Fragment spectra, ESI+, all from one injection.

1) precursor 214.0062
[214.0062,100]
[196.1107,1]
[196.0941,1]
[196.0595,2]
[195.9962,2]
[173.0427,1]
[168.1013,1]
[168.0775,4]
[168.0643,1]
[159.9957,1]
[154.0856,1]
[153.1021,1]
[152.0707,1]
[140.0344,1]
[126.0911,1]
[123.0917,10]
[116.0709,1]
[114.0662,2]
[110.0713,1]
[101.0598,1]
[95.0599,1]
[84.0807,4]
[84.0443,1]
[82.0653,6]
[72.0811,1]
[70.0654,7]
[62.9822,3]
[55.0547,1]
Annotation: Losses from the precursor: H2O to 195.9962. Fragments with one fitting formula: 140.0344 C6H6NO3+. Formula: undetermined. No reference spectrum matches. RT 0.3 min.

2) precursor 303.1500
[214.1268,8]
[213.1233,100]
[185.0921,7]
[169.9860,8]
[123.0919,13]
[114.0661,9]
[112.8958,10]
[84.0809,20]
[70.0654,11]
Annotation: Fragments with one fitting formula: 123.0919 C7H11N2+, 114.0661 C4H8N3O+, 84.0809 C5H10N+, 70.0654 C4H8N+. Formula: undetermined. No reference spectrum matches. RT 0.3 min.

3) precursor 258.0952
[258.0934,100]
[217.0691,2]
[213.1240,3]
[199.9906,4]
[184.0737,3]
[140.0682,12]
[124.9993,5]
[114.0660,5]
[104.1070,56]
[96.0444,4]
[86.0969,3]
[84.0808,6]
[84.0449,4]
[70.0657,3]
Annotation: Fragments with one fitting formula: 114.0660 C4H8N3O+, 104.1070 C5H14NO+, 96.0444 C5H6NO+, 86.0969 C5H12N+, 84.0808 C5H10N+, 84.0449 C4H6NO+. Tentative formulas, best first: C9H17NNaO6+ (score 0.29, explains 70%); C15H16NOS+ (score 0.10, explains 46%). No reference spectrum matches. RT 0.3 min.

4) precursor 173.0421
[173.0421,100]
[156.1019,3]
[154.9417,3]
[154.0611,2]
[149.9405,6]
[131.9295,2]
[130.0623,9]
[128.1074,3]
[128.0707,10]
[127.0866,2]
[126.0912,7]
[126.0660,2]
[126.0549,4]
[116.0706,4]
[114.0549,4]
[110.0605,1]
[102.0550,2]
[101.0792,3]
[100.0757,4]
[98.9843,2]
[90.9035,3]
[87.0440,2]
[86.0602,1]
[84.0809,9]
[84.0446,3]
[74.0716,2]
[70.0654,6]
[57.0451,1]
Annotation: Fragments with one fitting formula: 87.0440 C4H7O2+, 57.0451 C2H5N2+. Formula: undetermined. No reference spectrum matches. RT 0.3 min.

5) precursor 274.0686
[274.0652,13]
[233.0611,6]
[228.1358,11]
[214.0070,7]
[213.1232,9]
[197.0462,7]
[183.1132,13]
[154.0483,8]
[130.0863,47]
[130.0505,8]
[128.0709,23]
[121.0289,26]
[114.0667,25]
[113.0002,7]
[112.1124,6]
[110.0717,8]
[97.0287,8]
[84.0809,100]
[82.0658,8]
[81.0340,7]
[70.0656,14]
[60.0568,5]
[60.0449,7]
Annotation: Tentatively Methyl 2-acetamido-2-deoxy-glucopyranoside, COC1OC(CO)C(O)C(O)C1NC(C)=O or a related isomer (C9H17NO6, [M+K]+). Another ion of the same compound would help confirm this. Confidence 0.55. RT 0.3 min.
Assigned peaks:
  60.0449 C2H6NO+
  70.0656 C4H8N+
  81.0340 C5H5O+
  82.0658 C5H8N+
  84.0809 C5H10N+
  97.0287 C5H5O2+
  112.1124 C7H14N+
  113.0002 C3H6KO2+
  121.0289 C7H5O2+
  128.0709 C6H10NO2+
  130.0505 C5H8NO3+
  130.0863 C6H12NO2+

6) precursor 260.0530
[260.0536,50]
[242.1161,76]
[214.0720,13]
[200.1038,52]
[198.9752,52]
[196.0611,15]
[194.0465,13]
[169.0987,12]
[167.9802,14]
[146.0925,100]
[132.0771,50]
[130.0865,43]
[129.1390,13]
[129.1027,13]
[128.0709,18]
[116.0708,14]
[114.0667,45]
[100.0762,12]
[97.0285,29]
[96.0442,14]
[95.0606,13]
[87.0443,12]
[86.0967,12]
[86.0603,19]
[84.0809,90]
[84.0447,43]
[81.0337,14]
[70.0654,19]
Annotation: Ion formula probably C11H11NNaO5+. Another ion of the same compound would help confirm this. RT 0.3 min.

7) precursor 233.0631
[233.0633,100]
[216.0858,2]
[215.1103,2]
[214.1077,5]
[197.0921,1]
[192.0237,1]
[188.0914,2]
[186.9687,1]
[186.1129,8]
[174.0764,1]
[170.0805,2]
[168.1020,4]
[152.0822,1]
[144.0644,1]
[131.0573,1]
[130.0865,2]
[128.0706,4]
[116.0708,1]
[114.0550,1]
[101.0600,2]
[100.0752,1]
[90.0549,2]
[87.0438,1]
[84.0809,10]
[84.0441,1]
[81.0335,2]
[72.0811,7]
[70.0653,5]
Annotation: Fragments with one fitting formula: 128.0706 C6H10NO2+, 114.0550 C5H8NO2+, 101.0600 C5H9O2+, 90.0549 C3H8NO2+, 87.0438 C4H7O2+, 84.0441 C4H6NO+, 81.0335 C5H5O+, 70.0653 C4H8N+. Formula: undetermined. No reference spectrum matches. RT 0.3 min.

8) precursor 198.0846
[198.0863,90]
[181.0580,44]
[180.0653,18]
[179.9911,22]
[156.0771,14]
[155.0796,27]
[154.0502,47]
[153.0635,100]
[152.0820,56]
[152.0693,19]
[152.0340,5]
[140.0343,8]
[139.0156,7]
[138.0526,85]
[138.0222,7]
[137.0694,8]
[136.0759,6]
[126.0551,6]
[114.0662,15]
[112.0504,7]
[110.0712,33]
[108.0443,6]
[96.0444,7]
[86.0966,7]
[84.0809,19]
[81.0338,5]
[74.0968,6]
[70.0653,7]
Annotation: Losses from the precursor: NH3 to 181.0580, HNCO to 155.0796, CH3NO to 153.0635. Fragments with one fitting formula: 114.0662 C4H8N3O+, 74.0968 C4H12N+, 70.0653 C4H8N+. Formula: undetermined. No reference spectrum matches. RT 0.3 min.

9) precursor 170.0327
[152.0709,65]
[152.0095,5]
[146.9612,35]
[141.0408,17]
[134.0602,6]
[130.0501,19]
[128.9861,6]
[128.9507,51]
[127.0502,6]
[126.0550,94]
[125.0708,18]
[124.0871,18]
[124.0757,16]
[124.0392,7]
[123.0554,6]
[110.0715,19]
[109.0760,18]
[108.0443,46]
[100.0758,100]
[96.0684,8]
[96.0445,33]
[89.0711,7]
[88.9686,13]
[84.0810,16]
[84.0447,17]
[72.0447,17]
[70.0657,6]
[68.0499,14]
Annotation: Reads as inorganic or metal-containing ion. This scan alone may not settle the call. Confidence 0.78. RT 0.3 min.

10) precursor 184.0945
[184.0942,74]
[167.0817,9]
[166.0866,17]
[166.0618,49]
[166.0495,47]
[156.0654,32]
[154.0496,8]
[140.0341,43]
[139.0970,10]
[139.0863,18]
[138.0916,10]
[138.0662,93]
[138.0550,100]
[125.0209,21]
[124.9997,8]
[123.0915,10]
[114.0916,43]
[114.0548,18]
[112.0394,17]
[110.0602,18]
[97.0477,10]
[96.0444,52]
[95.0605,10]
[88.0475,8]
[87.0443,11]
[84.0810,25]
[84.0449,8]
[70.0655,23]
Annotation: Ion formula probably C7H15NNaO3+. This scan alone may not settle the call. RT 0.3 min.

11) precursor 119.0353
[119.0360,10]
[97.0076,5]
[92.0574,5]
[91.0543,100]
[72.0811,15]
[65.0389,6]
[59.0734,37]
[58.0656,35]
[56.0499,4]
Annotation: The ion is C5H3N4+. Another ion of the same compound would help confirm this. RT 0.4 min.

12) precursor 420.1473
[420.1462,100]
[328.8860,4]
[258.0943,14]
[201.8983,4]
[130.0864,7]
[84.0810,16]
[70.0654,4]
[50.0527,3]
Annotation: Ion formula probably C15H27NNaO11+. This scan alone may not settle the call. Confidence 0.79. RT 0.4 min.
Chance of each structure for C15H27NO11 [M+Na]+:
  COC1OC(CO)C(O)C(OC2OC(CO)C(O)C(O)C2O)C1NC(C)=O, p=0.12
  beta-Galp-(1->4)-GlcpNAc-OMe, COC1OC(CO)C(OC2OC(CO)C(O)C(O)C2O)C(O)C1NC(C)=O, p=0.08
  COCC1OC(O)C(NC(C)=O)C(OC2OC(CO)C(O)C(O)C2O)C1O, p=0.05
  C=C(N)COCC1OC(OC2(CO)OC(CO)C(O)C2O)C(O)C(O)C1O, p=0.04
  something else, p=0.71
Assigned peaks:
  70.0654 C4H8N+
  84.0810 C5H10N+
  130.0864 C6H12NO2+
  258.0943 C9H17NNaO6+
  420.1462 C15H27NNaO11+ precursor

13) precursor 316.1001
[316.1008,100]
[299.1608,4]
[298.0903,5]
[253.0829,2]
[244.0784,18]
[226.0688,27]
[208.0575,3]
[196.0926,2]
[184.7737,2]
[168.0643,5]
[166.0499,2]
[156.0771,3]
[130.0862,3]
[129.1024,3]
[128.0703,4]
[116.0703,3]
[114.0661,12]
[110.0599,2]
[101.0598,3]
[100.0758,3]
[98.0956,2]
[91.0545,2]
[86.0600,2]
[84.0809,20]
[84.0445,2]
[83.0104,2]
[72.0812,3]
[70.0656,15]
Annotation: Likely N-Acetylmuramic Acid, CC(=O)NC1C(O)OC(CO)C(O)C1OC(C)C(=O)O (C11H19NO8, [M+Na]+). Confidence 0.75. RT 0.4 min.
Chance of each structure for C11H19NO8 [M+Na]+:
  N-Acetylmuramic Acid, CC(=O)NC1C(O)OC(CO)C(O)C1OC(C)C(=O)O, p=0.86
  something else, p=0.14
Assigned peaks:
  70.0656 C4H8N+
  72.0812 C4H10N+
  83.0104 C2H4NaO2+
  84.0445 C4H6NO+
  84.0809 C5H10N+
  86.0600 C4H8NO+
  91.0545 C7H7+
  98.0956 C6H12N+
  100.0758 C5H10NO+
  101.0598 C5H9O2+
  110.0599 C6H8NO+
  128.0703 C6H10NO2+
  130.0862 C6H12NO2+
  166.0499 C8H8NO3+
  208.0575 C8H11NNaO4+
  226.0688 C8H13NNaO5+ loss of C3H6O3
  244.0784 C8H15NNaO6+ loss of C3H4O2
  298.0903 C11H17NNaO7+ loss of H2O
  316.1008 C11H19NNaO8+ precursor

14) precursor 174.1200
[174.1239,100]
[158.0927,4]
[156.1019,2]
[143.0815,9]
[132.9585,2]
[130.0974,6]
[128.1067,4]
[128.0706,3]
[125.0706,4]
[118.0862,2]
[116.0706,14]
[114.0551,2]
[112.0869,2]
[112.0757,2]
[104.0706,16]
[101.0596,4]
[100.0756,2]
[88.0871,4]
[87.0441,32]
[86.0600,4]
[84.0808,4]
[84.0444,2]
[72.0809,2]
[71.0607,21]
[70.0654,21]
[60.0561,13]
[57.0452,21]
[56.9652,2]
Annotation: Formula: undetermined. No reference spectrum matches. RT 0.4 min.

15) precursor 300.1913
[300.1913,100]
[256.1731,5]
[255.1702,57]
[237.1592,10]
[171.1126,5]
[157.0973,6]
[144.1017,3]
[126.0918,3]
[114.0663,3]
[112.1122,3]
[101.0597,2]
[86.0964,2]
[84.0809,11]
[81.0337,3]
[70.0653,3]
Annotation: Ion formula probably C14H26N3O4+. Another ion of the same compound would help confirm this. Confidence 0.51. RT 0.4 min.
Assigned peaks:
  70.0653 C4H8N+
  81.0337 C5H5O+
  84.0809 C5H10N+
  86.0964 C5H12N+
  101.0597 C5H9O2+
  112.1122 C7H14N+
  114.0663 C4H8N3O+
  126.0918 C7H12NO+
  144.1017 C7H14NO2+
  157.0973 C7H13N2O2+
  171.1126 C8H15N2O2+
  237.1592 C13H21N2O2+ loss of CH5NO2
  255.1702 C13H23N2O3+ loss of CH3NO
  300.1913 C14H26N3O4+ precursor

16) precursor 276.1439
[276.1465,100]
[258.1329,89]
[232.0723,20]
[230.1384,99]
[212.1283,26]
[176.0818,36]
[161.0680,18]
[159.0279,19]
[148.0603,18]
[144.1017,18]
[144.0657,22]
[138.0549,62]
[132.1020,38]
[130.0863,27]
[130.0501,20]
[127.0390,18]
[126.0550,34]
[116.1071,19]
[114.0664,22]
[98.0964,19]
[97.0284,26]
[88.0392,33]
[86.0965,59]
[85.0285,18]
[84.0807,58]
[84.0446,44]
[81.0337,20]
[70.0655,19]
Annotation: Losses from the precursor: H2O to 258.1329, CH2O2 to 230.1384, CH2O2 + H2O to 212.1283, C6H10O4 to 130.0863. Fragments with one fitting formula: 144.1017 C7H14NO2+, 144.0657 C6H10NO3+, 132.1020 C6H14NO2+, 130.0863 C6H12NO2+, 130.0501 C5H8NO3+, 127.0390 C6H7O3+, 126.0550 C6H8NO2+, 116.1071 C6H14NO+, 114.0664 C4H8N3O+, 98.0964 C6H12N+, 97.0284 C5H5O2+, 88.0392 C3H6NO2+, 86.0965 C5H12N+, 85.0285 C4H5O2+, 84.0807 C5H10N+, 84.0446 C4H6NO+, 81.0337 C5H5O+, 70.0655 C4H8N+. Formula: undetermined. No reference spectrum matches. RT 0.4 min.

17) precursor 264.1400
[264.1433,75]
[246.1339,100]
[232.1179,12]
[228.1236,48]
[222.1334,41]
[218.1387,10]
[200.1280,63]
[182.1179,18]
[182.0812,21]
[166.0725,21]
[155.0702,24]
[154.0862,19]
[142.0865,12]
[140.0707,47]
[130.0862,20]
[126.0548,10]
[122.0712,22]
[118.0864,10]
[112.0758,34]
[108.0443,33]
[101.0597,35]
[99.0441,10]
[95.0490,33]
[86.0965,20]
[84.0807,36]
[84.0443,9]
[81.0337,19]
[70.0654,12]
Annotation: Fragments with one fitting formula: 112.0758 C6H10NO+, 108.0443 C6H6NO+, 95.0490 C6H7O+, 86.0965 C5H12N+, 84.0807 C5H10N+, 84.0443 C4H6NO+, 81.0337 C5H5O+, 70.0654 C4H8N+. Formula: undetermined. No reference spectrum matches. RT 0.4 min.

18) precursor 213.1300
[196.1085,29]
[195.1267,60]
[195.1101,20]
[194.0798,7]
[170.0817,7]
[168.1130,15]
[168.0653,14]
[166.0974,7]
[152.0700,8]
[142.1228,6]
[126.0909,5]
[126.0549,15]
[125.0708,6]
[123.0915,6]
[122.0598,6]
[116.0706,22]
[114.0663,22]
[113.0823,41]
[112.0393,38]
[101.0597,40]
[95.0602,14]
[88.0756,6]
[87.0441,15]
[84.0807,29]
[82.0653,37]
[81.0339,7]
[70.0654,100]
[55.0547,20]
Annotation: Fragments with one fitting formula: 81.0339 C5H5O+, 55.0547 C4H7+. Formula: undetermined. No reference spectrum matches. RT 0.4 min.

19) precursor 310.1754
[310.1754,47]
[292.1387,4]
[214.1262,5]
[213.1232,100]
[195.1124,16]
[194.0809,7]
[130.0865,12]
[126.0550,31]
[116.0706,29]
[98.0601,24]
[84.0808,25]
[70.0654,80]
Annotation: Likely Pro-Pro-Pro, O=C(O)C1CCCN1C(=O)C1CCCN1C(=O)C1CCCN1 or a close isomer (C15H23N3O4, [M+H]+). Likely class: Polypeptides. Confidence 0.77. RT 0.4 min.
Chance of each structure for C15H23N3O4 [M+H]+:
  Pro-Pro-Pro, O=C(O)C1CCCN1C(=O)C1CCCN1C(=O)C1CCCN1, p=0.77
  something else, p=0.23
Assigned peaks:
  70.0654 C4H8N+
  84.0808 C5H10N+
  98.0601 C5H8NO+
  116.0706 C5H10NO2+
  126.0550 C6H8NO2+
  130.0865 C6H12NO2+
  194.0809 C10H12NO3+
  195.1124 C10H15N2O2+
  213.1232 C10H17N2O3+ loss of C5H7NO
  310.1754 C15H24N3O4+ precursor

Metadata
Sample origin: Rattus
Acquired on: Q Exactive
Preparation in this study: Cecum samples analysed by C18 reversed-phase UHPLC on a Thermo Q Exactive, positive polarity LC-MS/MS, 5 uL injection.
Material: cecum
Method: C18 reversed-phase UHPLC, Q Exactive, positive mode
Data set: SEED - Rat Cecum
